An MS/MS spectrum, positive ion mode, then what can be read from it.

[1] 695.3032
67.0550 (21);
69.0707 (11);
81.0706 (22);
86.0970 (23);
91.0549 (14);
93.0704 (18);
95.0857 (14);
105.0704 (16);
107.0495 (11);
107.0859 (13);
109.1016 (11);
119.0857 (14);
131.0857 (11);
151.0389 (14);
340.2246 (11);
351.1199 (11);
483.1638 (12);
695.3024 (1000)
Low-mass fragments fit 131.0857 C10H11+, 119.0857 C9H11+, 109.1016 C8H13+, 107.0859 C8H11+, 107.0495 C7H7O+, 105.0704 C8H9+, 95.0857 C7H11+, 93.0704 C7H9+, 91.0549 C7H7+, 86.0970 C5H12N+, 81.0706 C6H9+. Commonly read as 91.0549 (benzyl or tropylium), 86.0970 (leucine or isoleucine immonium), though other structures fit. Collision energy 27.5.

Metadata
Source given for the study: Callistemon rigidus
MS platform: Q Exactive
Study: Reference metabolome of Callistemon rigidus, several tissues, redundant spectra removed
